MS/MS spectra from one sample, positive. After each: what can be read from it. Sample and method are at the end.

Spectrum(title="S1", pepmass=546.3990, masses=np.array([89.060, 121.065, 133.086, 165.091, 177.112, 247.205, 291.231, 292.234, 403.233, 529.371]), heights=np.array([356, 421, 800, 470, 264, 1000, 944, 226, 348, 322]), ann=["", "C8H9O+", "", "C10H13O2+", "", "C17H27O+", "C19H31O2+", "", "C20H35O8+", "C29H53O8+"])
Result: [M+NH4]+ of C29H52O8; a weak lead is CCCCCCCCCc1ccc(OCCOCCOCCOCCOCCOCCOCCO)cc1 or something close to it. RT = 7.7 min.
Chance of each structure for C29H52O8 [M+NH4]+: CCCCCCCCCc1ccc(OCCOCCOCCOCCOCCOCCOCCO)cc1: 0.22; CCCCCCC(C)(C)c1ccc(OCCOCCOCCOCCOCCOCCOCCO)cc1: 0.18; not listed: 0.60

Spectrum(title="S2", pepmass=502.3736, masses=np.array([89.060, 121.065, 133.086, 147.080, 165.091, 209.117, 247.205, 291.232, 359.206, 485.347]), heights=np.array([317, 863, 606, 223, 638, 286, 1000, 780, 584, 222]), ann=["", "C8H9O+", "", "C10H11O+", "C10H13O2+", "C12H17O3+", "C17H27O+", "", "C18H31O7+", "C27H49O7+"])
Result: [M+NH4]+ of C27H48O7; a weak lead is CCCCCCCCCc1ccc(OCCOCCOCCOCCOCCOCCO)cc1 or something close to it. RT = 7.7 min.
Chance of each structure for C27H48O7 [M+NH4]+: CCCCCCCCCc1ccc(OCCOCCOCCOCCOCCOCCO)cc1: 0.37; CCCCCCC(C)(C)c1ccc(OCCOCCOCCOCCOCCOCCO)cc1: 0.29; CCC(C)CCC(CC)c1ccc(OCCOCCOCCOCCOCCOCCO)cc1: 0.04; not listed: 0.30

Spectrum(title="S3", pepmass=458.3474, masses=np.array([89.060, 121.065, 133.086, 147.080, 165.091, 209.117, 247.205, 248.207, 291.231, 315.180]), heights=np.array([290, 1000, 590, 233, 768, 218, 965, 152, 495, 798]), ann=["", "C8H9O+", "", "C10H11O+", "C10H13O2+", "C12H17O3+", "C17H27O+", "", "", "C16H27O6+"])
Result: [M+NH4]+ of C25H44O6; a weak lead is CCCCCCC(C)(C)c1ccc(OCCOCCOCCOCCOCCO)cc1 or something close to it. RT = 7.7 min.
Chance of each structure for C25H44O6 [M+NH4]+: CCCCCCC(C)(C)c1ccc(OCCOCCOCCOCCOCCO)cc1: 0.43; CCCCCCCCCc1ccc(OCCOCCOCCOCCOCCO)cc1: 0.11; CCCCCC(C)(CC)c1ccc(OCCOCCOCCOCCOCCO)cc1: 0.04; CCC(C)CCC(CC)c1ccc(OCCOCCOCCOCCOCCO)cc1: 0.04; not listed: 0.38

Spectrum(title="S4", pepmass=414.3217, masses=np.array([89.058, 121.064, 133.086, 147.079, 165.091, 209.116, 247.205, 248.210, 271.153, 291.232]), heights=np.array([110, 1000, 119, 125, 433, 100, 195, 92, 356, 112]), ann=["", "C8H9O+", "", "", "C10H13O2+", "", "", "", "C14H23O5+", ""])
Result: Likely formula C23H40O5 ([M+NH4]+, ion C23H44NO5+). RT = 7.7 min.
Chance of each structure for C23H40O5 [M+NH4]+: CCCCCCC(C)(C)c1ccc(OCCOCCOCCOCCO)cc1: 0.30; not listed: 0.70

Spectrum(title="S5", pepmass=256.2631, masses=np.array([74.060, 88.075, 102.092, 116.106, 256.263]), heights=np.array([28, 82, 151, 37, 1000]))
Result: Likely formula C16H33NO ([M+H]+, ion C16H34NO+). RT = 8.3 min

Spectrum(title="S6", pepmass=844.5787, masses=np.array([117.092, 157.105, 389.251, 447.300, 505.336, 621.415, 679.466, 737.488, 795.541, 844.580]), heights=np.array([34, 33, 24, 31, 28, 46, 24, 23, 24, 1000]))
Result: Best ion formula, uncertain: C47H84NNaO8P+. A better scan would help confirm this. RT = 10.5 min

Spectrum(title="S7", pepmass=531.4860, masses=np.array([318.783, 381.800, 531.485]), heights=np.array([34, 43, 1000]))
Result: The ion is C32H64N2NaO2+. This ion alone may not settle the call. RT = 11.2 min

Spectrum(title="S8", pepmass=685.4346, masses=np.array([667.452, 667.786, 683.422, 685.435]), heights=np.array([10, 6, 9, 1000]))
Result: The ion is C42H63NaO4P+. This ion alone may not settle the call. RT = 11.8 min

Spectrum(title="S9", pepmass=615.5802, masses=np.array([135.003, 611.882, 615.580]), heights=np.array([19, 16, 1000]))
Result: The ion is C38H76N2NaO2+. This ion alone may not settle the call. RT = 11.8 min

Spectrum(title="S10", pepmass=537.5353, masses=np.array([254.248, 281.294, 282.198, 282.279, 283.281, 284.285, 299.306, 300.307, 535.322, 537.537]), heights=np.array([12, 153, 11, 1000, 203, 20, 243, 52, 51, 38]), ann=["", "C18H37N2+", "", "C18H36NO+", "", "", "C18H39N2O+", "", "", "precursor"])
Result: [M+H]+ of C34H68N2O2; a weak lead is N-[2-(hexadecanoylamino)ethyl]hexadecanamide, CCCCCCCCCCCCCCCC(=O)NCCNC(=O)CCCCCCCCCCCCCCC or something close to it. RT = 12.0 min.
Chance of each structure for C34H68N2O2 [M+H]+: N-[2-(hexadecanoylamino)ethyl]hexadecanamide, CCCCCCCCCCCCCCCC(=O)NCCNC(=O)CCCCCCCCCCCCCCC: 0.68; not listed: 0.32

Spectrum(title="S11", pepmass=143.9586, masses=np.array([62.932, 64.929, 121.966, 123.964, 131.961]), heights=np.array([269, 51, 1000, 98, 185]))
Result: Likely inorganic or metal-containing ion. RT = 12.4 min

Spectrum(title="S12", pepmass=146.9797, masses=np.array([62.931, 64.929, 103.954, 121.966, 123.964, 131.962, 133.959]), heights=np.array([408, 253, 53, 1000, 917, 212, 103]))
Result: Likely inorganic or metal-containing ion. RT = 12.7 min

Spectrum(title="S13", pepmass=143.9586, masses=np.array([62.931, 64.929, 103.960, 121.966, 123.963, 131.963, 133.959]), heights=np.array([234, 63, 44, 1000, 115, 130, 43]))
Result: Likely inorganic or metal-containing ion. RT = 12.9 min

Spectrum(title="S14", pepmass=565.5669, masses=np.array([281.295, 282.279, 283.282, 299.305, 309.326, 310.310, 311.312, 327.336, 328.341, 565.567]), heights=np.array([141, 925, 179, 239, 152, 1000, 140, 237, 74, 89]), ann=["C18H37N2+", "C18H36NO+", "", "C18H39N2O+", "C20H41N2+", "C20H40NO+", "", "C20H43N2O+", "", "precursor"])
Result: [M+H]+ of C36H72N2O2; a weak lead is N-[2-(hexadecanoylamino)ethyl]octadecanamide, CCCCCCCCCCCCCCCCCC(=O)NCCNC(=O)CCCCCCCCCCCCCCC or something close to it. RT = 13.1 min.
Chance of each structure for C36H72N2O2 [M+H]+: N-[2-(hexadecanoylamino)ethyl]octadecanamide, CCCCCCCCCCCCCCCCCC(=O)NCCNC(=O)CCCCCCCCCCCCCCC: 0.58; not listed: 0.42

Spectrum(title="S15", pepmass=247.1669, masses=np.array([107.061, 124.086, 125.088, 148.088, 160.089, 165.114, 203.133]), heights=np.array([117, 1000, 59, 373, 54, 140, 72]), ann=["C6H7N2+", "C6H10N3+", "", "", "", "C8H13N4+", ""])
Result: Best ion formula, uncertain: C12H19N6+. RT = 13.1 min

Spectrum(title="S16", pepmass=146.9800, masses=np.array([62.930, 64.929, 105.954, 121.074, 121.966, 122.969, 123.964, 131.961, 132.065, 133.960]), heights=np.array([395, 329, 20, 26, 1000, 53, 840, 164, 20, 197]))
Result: Likely inorganic or metal-containing ion. RT = 13.1 min

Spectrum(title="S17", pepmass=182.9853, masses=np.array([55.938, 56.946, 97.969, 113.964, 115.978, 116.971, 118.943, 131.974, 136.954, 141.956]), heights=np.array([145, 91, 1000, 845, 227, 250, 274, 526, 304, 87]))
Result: Likely inorganic or metal-containing ion. RT = 13.4 min

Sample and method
Source given for the study: food fermentation metagenome
MS platform: maXis
Preparation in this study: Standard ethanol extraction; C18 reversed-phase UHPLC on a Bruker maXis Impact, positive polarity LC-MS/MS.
Material: bloomy cheese
Method: C18 RP-UHPLC, positive, maXis Impact
Extract: ethanol
Food category: Cheese_cow_soft_bloomy
Study: GFOP - Food - Plate7 cheese
